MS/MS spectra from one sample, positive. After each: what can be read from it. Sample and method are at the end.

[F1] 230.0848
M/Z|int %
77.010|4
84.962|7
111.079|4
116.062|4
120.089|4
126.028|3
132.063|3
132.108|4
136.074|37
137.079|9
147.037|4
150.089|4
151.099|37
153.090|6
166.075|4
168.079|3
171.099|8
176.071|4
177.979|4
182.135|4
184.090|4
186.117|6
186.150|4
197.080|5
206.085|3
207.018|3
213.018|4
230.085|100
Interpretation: Composition C10H16NO3S+; not identified further. A better scan would help confirm this. Elutes at 2.5 min.

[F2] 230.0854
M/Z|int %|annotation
85.034|8|
91.055|5|C7H7+
95.086|5|C7H11+
102.973|7|
115.040|5|
115.074|6|
120.076|6|
121.088|6|
125.026|5|C3H9O3S+
127.085|6|
134.015|10|
135.117|6|C10H15+
136.076|59|C8H10NO+
150.092|15|C9H12NO+
151.099|100|C9H13NO+•
152.104|7|
159.080|7|
162.007|7|
162.025|5|
164.933|6|
168.972|6|
169.080|6|
171.070|5|
181.032|5|C9H9O2S+
189.023|5|
196.080|5|
203.041|5|
230.085|86|C10H16NO3S+ (precursor)
Interpretation: [M+H]+ of C10H15NO3S; best candidate, uncertain: 4-methoxy-3,5-dimethyl-2-(methylsulfonylmethyl)pyridine, COc1c(C)cnc(CS(C)(=O)=O)c1C. A better scan would help confirm this. Elutes at 2.6 min.
Ranked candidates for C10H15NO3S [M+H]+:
- 4-methoxy-3,5-dimethyl-2-(methylsulfonylmethyl)pyridine, COc1c(C)cnc(CS(C)(=O)=O)c1C, p=0.59
- other, p=0.41

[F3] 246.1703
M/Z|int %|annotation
85.029|22|C4H5O2+
86.031|4|
86.097|100|C5H12N+
87.094|6|
100.078|6|
108.065|4|C3H10NO3+
110.953|5|
123.080|5|C8H11O+
128.070|4|C6H10NO2+
130.051|5|C5H8NO3+
141.969|4|
149.092|4|
155.084|4|
162.089|5|
169.088|5|
169.121|4|
180.084|4|
185.142|6|
187.095|9|
188.137|6|
194.949|6|
199.026|5|
199.071|5|
202.016|4|
202.150|6|
219.111|5|
221.047|8|
246.171|63|C12H24NO4+ (precursor)
Interpretation: Ion formula probably C12H24NO4+. Likely class: Carboxylic acids and derivatives. Elutes at 2.6 min.

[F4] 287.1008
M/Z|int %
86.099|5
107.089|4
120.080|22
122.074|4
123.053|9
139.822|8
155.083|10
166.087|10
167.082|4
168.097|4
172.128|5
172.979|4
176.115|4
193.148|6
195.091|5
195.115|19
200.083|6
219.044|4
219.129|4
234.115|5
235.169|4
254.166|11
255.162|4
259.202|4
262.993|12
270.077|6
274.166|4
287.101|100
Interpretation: Ion formula probably C13H16N2NaO4+. A better scan would help confirm this. Elutes at 2.6 min.

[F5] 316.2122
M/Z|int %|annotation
81.069|3|C6H9+
84.078|3|
102.091|54|C5H12NO+
103.095|7|
123.117|24|C9H15+
128.108|6|C7H14NO+
171.100|19|
316.213|100|C16H30NO5+ (precursor)
Interpretation: Ion formula probably C16H30NO5+. A better scan would help confirm this. Elutes at 2.7 min.

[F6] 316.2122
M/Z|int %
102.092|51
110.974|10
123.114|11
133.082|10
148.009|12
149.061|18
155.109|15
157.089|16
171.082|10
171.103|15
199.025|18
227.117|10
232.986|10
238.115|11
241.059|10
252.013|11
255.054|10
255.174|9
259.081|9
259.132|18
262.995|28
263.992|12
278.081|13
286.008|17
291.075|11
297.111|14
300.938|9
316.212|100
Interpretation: Ion formula probably C16H30NO5+. A better scan would help confirm this. Elutes at 2.7 min.

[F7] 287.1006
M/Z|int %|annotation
85.027|1|
97.075|2|C5H9N2+
120.081|17|C8H10N+
121.064|1|
123.055|7|C6H7N2O+
124.082|1|
125.069|1|C4H10N2NaO+
147.082|1|
151.051|2|C7H7N2O2+
152.034|2|C7H6NO3+
157.107|2|
162.115|2|C10H14N2+•
166.087|6|C9H12NO2+
168.030|1|C7H6NO4+
194.125|2|
195.111|5|
221.011|1|
226.965|1|
237.133|2|
242.037|1|
242.073|3|
245.920|2|
252.138|2|
254.163|10|
270.072|4|
271.080|3|
281.001|3|
287.101|100|C13H16N2NaO4+ (precursor)
Interpretation: Ion formula probably C13H16N2NaO4+. Likely class: Carboxylic acids and derivatives. Elutes at 2.6 min.
Ranked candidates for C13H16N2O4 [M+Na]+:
- Phenylacetylglutamine, NC(=O)CCC(NC(=O)Cc1ccccc1)C(=O)O, p=0.19
- 2-[[(2S)-2-acetamido-3-phenylpropanoyl]amino]acetic acid, CC(=O)NC(Cc1ccccc1)C(=O)NCC(=O)O, p=0.03
- other, p=0.78

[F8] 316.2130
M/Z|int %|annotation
97.063|7|
102.091|36|C5H12NO+
130.067|5|
137.065|6|
143.095|9|
149.065|5|
153.090|5|
166.077|6|
169.059|5|
171.101|100|C9H15O3+
174.116|6|
181.019|6|
193.088|5|
208.113|5|
212.107|21|
237.226|8|
239.112|5|
241.094|6|
255.095|5|
257.099|5|
261.132|5|
265.001|6|
269.151|9|
276.165|5|
282.118|10|
284.117|6|
295.105|5|
316.211|36|C16H30NO5+ (precursor)
Interpretation: Likely formula C16H29NO5 ([M+H]+, ion C16H30NO5+). A better scan would help confirm this. Elutes at 2.6 min.
Ranked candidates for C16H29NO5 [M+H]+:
- COC(=O)CCC(=O)OCCN1C(C)(C)CC(O)CC1(C)C, p=0.32
- other, p=0.68

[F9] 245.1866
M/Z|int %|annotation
84.961|11|
85.029|7|C4H5O2+
86.097|100|C5H12N+
102.093|5|
123.998|8|
130.069|8|
139.075|14|
146.052|6|
147.983|15|
155.979|7|
157.095|5|
158.984|5|
160.981|7|
163.075|5|
165.991|6|
169.088|13|
181.018|7|
182.024|7|
182.156|7|
184.095|6|
184.118|7|
189.070|6|
199.030|6|
207.176|10|
227.102|6|
228.161|12|
237.008|7|
239.072|9|
Interpretation: Ion formula probably C12H25N2O3+. Likely class: Carboxylic acids and derivatives. Elutes at 2.7 min.

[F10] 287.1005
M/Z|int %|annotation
111.080|2|C7H11O+
120.080|21|C8H10N+
123.051|5|
123.982|2|
147.986|2|
151.048|2|C5H8N2NaO2+
151.119|2|
157.107|2|
162.116|2|
165.996|3|
166.083|6|C7H13NNaO2+
167.087|2|
169.057|6|
183.033|2|
184.074|2|C10H11NNaO+
192.185|2|
193.139|2|
195.113|6|C10H15N2O2+
197.140|1|
199.027|5|
200.084|2|C13H12O2+•
254.159|6|
262.988|2|
270.079|7|
271.078|3|
278.156|2|
280.997|4|
287.101|100|C13H16N2NaO4+ (precursor)
Interpretation: Ion formula probably C13H16N2NaO4+. Elutes at 2.6 min.
Ranked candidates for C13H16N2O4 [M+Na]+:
- Phenylacetylglutamine, NC(=O)CCC(NC(=O)Cc1ccccc1)C(=O)O, p=0.22
- other, p=0.78

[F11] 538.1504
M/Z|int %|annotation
136.077|21|
150.092|23|C9H12NO+
151.098|39|C6H15O4+
152.101|4|
153.105|5|
163.046|5|
165.027|11|
165.067|25|
168.103|29|C9H14NO2+
169.104|8|
180.008|5|
180.049|10|C9H10NOS+
181.057|16|C9H11NOS+•
195.022|23|
198.059|100|C9H12NO2S+
199.060|10|
206.041|5|C5H8N3O6+
251.961|5|
283.035|4|
287.098|4|C9H19O10+
333.133|5|
340.103|4|C15H18NO8+
341.095|4|C18H17N2O3S+
534.761|5|
Interpretation: Ion formula probably C23H28N3O10S+. Elutes at 2.5 min.

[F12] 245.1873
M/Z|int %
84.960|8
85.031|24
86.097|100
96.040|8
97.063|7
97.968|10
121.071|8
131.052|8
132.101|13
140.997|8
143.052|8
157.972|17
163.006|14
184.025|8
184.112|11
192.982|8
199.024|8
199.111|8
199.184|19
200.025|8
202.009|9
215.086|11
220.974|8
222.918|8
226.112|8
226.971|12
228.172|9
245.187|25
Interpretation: Composition C12H25N2O3+; not identified further. A better scan would help confirm this. Elutes at 2.7 min.

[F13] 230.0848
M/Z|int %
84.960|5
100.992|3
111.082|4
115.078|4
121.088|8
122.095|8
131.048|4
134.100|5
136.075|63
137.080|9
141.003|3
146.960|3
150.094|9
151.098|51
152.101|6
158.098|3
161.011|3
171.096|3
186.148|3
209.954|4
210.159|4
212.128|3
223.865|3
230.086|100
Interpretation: Ion formula probably C10H16NO3S+. Elutes at 2.6 min.

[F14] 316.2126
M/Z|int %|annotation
81.070|4|C6H9+
84.076|3|
93.073|2|
101.020|2|
102.091|48|C5H12NO+
123.116|25|C9H15+
128.106|9|C7H14NO+
131.074|2|
135.011|2|
140.057|3|
145.102|2|C11H13+
157.153|2|
171.099|41|
181.014|3|
183.032|4|
184.168|5|
195.086|3|
197.107|2|
226.974|3|
234.173|3|
238.069|3|
254.990|3|
255.102|2|
257.253|3|
275.088|3|
281.170|3|
284.108|2|
316.212|100|C16H30NO5+ (precursor)
Interpretation: Ion formula probably C16H30NO5+. A better scan would help confirm this. Elutes at 2.7 min.

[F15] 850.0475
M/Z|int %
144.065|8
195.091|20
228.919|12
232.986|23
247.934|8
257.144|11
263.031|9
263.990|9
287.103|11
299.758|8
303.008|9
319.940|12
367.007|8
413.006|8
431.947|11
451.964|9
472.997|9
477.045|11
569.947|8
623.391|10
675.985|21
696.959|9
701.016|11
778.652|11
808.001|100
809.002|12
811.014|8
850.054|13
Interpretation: Mass differences fit C3H6 to 808.001. By mass alone: 144.065 C6H10NO3+. Formula: undetermined. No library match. Elutes at 2.5 min.

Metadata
Source: Homo sapiens
Instrument: maXis 4G
Preparation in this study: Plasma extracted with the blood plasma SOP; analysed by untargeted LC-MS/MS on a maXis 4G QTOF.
Clinical group: healthy
Material: blood plasma
Data set: Nobel twin study blood plasma
